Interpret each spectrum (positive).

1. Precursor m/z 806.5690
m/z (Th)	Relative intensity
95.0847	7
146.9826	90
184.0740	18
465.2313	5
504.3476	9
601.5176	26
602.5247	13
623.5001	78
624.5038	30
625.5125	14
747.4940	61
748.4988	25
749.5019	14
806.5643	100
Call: Ion formula probably C44H82NNaO8P+. Class: Glycerophospholipids. (p = 0.74). RT = 471 s.
Peak assignments: 95.0847: C7H11+; 146.9826: C2H5NaO4P+; 747.4940: C41H73NaO8P+; 806.5643: C44H82NNaO8P+ precursor

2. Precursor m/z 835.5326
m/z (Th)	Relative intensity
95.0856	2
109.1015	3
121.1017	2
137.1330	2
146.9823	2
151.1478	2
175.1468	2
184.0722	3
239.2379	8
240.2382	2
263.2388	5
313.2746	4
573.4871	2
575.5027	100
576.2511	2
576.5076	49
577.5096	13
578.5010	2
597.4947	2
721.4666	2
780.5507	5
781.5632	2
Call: A weak lead: PI 34:2, C43H79O13P, [M+H]+. (p = 0.63). RT = 475 s.
Peak assignments: 239.2379: C16H31O+; 313.2746: C19H37O3+; 575.5027: C37H67O4+

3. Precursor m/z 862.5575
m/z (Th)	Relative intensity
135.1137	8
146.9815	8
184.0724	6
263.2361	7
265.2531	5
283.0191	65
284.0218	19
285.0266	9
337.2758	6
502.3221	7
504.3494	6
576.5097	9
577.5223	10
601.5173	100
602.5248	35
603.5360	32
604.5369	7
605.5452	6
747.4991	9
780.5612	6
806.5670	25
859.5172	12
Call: Ion formula probably C46H82NNaO10P+. The call may need more than this one scan. (p = 0.61). RT = 478 s.
Peak assignments: 146.9815: C2H5NaO4P+; 263.2361: C18H31O+; 265.2531: C18H33O+; 283.0191: C6H13NaO9P+; 603.5360: C39H71O4+; 747.4991: C43H72O8P+

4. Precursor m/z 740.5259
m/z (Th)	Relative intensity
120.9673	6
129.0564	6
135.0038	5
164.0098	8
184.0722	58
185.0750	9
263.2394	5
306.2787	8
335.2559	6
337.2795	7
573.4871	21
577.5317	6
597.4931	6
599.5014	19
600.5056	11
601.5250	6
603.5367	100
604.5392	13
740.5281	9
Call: Ion formula probably C41H75NO8P+. Class: Glycerophospholipids. (p = 0.84). RT = 483 s.
Peak assignments: 306.2787: C20H36NO+; 573.4871: C37H65O4+; 603.5367: C39H71O4+; 740.5281: C41H75NO8P+ precursor

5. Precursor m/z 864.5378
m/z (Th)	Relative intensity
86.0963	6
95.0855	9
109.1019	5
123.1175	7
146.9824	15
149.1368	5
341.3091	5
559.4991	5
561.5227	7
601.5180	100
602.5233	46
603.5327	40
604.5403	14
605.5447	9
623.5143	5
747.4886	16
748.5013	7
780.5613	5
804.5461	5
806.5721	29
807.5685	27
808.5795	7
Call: No confident formula. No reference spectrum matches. RT = 485 s

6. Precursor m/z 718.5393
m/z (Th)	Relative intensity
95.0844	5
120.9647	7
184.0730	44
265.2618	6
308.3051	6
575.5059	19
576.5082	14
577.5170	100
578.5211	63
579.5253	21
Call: Composition C39H77NO8P+; not identified further. Class: Glycerophospholipids. (p = 1.00). RT = 488 s

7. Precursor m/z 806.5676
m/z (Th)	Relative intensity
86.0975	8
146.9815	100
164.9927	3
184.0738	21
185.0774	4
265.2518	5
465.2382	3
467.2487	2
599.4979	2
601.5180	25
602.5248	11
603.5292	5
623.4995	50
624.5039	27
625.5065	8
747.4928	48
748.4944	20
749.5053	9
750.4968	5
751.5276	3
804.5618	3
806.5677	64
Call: Ion formula probably C44H82NNaO8P+. Class: Glycerophospholipids. (p = 0.74). RT = 496 s.
Peak assignments: 146.9815: C2H5NaO4P+; 265.2518: C18H33O+; 747.4928: C41H73NaO8P+

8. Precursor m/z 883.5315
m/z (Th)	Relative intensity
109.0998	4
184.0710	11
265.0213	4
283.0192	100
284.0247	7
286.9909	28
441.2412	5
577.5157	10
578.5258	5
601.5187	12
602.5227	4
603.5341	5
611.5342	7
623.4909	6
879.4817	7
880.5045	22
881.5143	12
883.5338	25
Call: Ion C45H81NaO13P+, likely [M+Na]+ of C45H81O13P; structure open. Class: Glycerophospholipids. (p = 0.90). RT = 496 s.
Peak assignments: 283.0192: C6H13NaO9P+; 577.5157: C35H70NaO4+; 883.5338: C45H81NaO13P+ precursor

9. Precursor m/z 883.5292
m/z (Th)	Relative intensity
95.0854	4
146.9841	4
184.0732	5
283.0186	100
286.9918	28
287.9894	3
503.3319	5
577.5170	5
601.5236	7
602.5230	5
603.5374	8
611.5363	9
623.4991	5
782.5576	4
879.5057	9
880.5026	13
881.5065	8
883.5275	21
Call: Ion C45H81NaO13P+, likely [M+Na]+ of C45H81O13P; structure open. Class: Glycerophospholipids. (p = 0.90). RT = 499 s.
Peak assignments: 95.0854: C7H11+; 146.9841: C4H4O4P+; 283.0186: C6H13NaO9P+; 286.9918: C8H9NaO8P+; 577.5170: C35H70NaO4+; 611.5363: C39H72NaO3+; 883.5275: C45H81NaO13P+ precursor

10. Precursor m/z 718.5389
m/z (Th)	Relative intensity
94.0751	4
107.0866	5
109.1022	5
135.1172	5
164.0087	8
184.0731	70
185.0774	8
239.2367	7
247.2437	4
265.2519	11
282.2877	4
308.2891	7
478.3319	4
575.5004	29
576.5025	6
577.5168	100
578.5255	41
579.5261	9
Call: Composition C39H77NO8P+; not identified further. RT = 501 s

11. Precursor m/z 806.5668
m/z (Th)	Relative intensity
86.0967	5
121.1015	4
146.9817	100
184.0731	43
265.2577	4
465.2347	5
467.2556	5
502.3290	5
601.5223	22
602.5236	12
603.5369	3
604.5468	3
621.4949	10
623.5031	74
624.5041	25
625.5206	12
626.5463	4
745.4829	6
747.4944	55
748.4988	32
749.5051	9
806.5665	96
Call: Ion formula probably C44H82NNaO8P+. Class: Glycerophospholipids. (p = 0.74). RT = 503 s.
Peak assignments: 86.0967: C5H12N+; 121.1015: C9H13+; 146.9817: C2H5NaO4P+; 467.2556: C25H40O6P+; 502.3290: C26H49NO6P+; 601.5223: C42H67NO+•; 625.5206: C41H69O4+; 747.4944: C41H73NaO8P+; 806.5665: C44H82NNaO8P+ precursor

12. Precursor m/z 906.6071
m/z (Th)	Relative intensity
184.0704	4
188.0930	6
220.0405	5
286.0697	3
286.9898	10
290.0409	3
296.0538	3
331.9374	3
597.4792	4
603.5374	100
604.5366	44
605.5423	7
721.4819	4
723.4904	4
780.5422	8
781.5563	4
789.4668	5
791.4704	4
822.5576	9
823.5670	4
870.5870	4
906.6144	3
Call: Tentatively CCCCCC=CCC=CCCCCCCCC(=O)OC(COC(=O)CCCCCCCCCCCCCCCCC)COP(=O)(O)OCCNCC1(O)OCC(O)C(O)C1O or a related isomer (C47H88NO13P, [M+H]+). Class: Glycerophospholipids. (p = 0.52). RT = 503 s.
Peak assignments: 823.5670: C43H84O12P+; 906.6144: C47H89NO13P+ precursor
Possible structures for C47H88NO13P [M+H]+ (probability): 0.29 CCCCCC=CCC=CCCCCCCCC(=O)OC(COC(=O)CCCCCCCCCCCCCCCCC)COP(=O)(O)OCCNCC1(O)OCC(O)C(O)C1O; 0.71 something else

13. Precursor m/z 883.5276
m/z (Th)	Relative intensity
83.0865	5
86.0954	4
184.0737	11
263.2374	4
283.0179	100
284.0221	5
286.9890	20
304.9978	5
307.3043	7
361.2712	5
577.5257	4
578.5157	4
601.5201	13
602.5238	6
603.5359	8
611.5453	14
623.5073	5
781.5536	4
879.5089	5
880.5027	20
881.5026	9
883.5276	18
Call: Composition C45H81NaO13P+; not identified further. RT = 508 s

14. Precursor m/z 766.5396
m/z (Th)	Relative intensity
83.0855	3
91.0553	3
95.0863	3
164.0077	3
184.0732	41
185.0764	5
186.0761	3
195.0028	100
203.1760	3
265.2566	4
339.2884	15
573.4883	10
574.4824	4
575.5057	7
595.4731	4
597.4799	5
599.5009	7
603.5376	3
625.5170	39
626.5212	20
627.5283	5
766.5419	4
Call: Composition C43H77NO8P+; not identified further. RT = 515 s

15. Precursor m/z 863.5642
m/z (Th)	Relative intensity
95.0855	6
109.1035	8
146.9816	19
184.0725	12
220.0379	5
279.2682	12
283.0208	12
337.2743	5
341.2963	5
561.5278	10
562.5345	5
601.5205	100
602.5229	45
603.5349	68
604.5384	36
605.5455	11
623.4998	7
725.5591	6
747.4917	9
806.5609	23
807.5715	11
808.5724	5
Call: Ion C45H84O13P+, likely [M+H]+ of C45H83O13P; structure open. This scan alone may not settle the call. (p = 0.72). RT = 523 s.
Peak assignments: 95.0855: C7H11+; 279.2682: C19H35O+; 283.0208: C8H12O9P+; 337.2743: C21H37O3+; 601.5205: C39H69O4+; 603.5349: C39H71O4+; 623.4998: C34H72O7P+; 725.5591: C42H77O9+

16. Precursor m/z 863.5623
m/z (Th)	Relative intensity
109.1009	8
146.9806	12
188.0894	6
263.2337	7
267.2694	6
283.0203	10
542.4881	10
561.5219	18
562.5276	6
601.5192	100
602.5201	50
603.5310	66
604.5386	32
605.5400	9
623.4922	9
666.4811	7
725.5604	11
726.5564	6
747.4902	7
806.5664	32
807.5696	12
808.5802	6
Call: Likely the lipid PI 36:2 (C45H83O13P, [M+H]+). This ion alone may not settle the call. (p = 0.80). RT = 528 s.
Peak assignments: 109.1009: C8H13+; 267.2694: C18H35O+; 601.5192: C39H69O4+

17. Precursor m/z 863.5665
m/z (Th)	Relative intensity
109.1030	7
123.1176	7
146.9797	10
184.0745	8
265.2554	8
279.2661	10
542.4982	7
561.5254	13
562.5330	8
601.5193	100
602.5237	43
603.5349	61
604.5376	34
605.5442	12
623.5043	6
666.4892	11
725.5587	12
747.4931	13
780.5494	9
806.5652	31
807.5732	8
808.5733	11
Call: Likely the lipid PI 36:2 (C45H83O13P, [M+H]+). This ion alone may not settle the call. (p = 0.81). RT = 529 s.
Peak assignments: 123.1176: C9H15+; 561.5254: C37H69O3+; 601.5193: C39H69O4+; 603.5349: C39H71O4+; 725.5587: C42H77O9+; 807.5732: C43H84O11P+

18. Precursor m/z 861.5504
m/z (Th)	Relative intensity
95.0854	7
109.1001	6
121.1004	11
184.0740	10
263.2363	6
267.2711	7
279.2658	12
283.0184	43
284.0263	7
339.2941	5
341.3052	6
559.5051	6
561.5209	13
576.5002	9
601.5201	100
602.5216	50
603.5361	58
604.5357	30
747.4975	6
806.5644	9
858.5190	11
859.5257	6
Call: Ion C45H82O13P+, likely [M+H]+ of C45H81O13P; structure open. (p = 0.80). RT = 546 s.
Peak assignments: 95.0854: C7H11+; 121.1004: C9H13+; 263.2363: C18H31O+; 341.3052: C21H41O3+; 601.5201: C39H69O4+; 603.5361: C39H71O4+; 747.4975: C43H72O8P+

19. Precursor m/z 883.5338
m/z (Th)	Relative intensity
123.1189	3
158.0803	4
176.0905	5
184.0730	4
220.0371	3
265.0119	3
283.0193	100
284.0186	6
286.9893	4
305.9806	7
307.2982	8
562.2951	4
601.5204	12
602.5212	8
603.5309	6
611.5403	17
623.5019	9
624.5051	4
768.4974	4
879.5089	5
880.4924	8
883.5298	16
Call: Likely the lipid PI 36:3 (C45H81O13P, [M+Na]+). (p = 0.88). RT = 547 s.
Peak assignments: 283.0193: C6H13NaO9P+; 307.2982: C19H40NaO+; 601.5204: C39H69O4+; 603.5309: C37H72NaO4+; 611.5403: C41H71O3+; 883.5298: C45H81NaO13P+ precursor

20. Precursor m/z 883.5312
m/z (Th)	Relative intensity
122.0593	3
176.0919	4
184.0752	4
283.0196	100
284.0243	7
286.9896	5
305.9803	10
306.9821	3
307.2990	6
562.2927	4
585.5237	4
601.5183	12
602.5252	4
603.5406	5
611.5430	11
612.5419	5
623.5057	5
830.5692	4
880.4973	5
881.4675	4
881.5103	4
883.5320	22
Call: Likely the lipid PI 36:3 (C45H81O13P, [M+Na]+). (p = 0.89). RT = 551 s.
Peak assignments: 283.0196: C6H13NaO9P+; 307.2990: C21H39O+; 623.5057: C41H67O4+; 883.5320: C45H81NaO13P+ precursor

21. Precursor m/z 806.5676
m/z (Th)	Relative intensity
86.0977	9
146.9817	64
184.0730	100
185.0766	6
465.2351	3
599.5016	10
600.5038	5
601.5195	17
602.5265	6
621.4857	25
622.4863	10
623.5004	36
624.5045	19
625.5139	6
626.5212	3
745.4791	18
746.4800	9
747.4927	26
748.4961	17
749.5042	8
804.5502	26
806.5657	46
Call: Ion C46H81NO8P+, likely [M+H]+ of C46H80NO8P; structure open. Class: Glycerophospholipids. (p = 0.90). RT = 560 s.
Peak assignments: 599.5016: C39H67O4+; 601.5195: C39H69O4+; 602.5265: C35H73NO4P+; 623.5004: C34H72O7P+; 806.5657: C46H81NO8P+ precursor

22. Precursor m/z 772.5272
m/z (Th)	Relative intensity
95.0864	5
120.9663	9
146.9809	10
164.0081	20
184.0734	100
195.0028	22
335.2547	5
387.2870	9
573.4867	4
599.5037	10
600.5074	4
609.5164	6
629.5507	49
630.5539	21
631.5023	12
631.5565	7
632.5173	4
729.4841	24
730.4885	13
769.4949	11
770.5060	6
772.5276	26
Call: Ion formula probably C43H76NNaO7P+. This ion alone may not settle the call. (p = 0.74). RT = 563 s.
Peak assignments: 95.0864: C7H11+; 146.9809: C2H5NaO4P+; 164.0081: C2H8NNaO4P+; 195.0028: C3H9NaO6P+; 335.2547: C19H36NaO3+; 387.2870: C23H40NaO3+; 599.5037: C39H67O4+; 629.5507: C41H73O4+; 632.5173: C39H71NO3P+; 729.4841: C41H71NaO7P+; 730.4885: C41H72NaO7P+•; 772.5276: C43H76NNaO7P+ precursor

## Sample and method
Instrument: maXis
Sample: a blank or control run
Run details: extract: ethanol; method: C18 RP-UPLC, Bruker maXis Impact QTOF; material: food
Project: ONR - Human Diet - QTOF
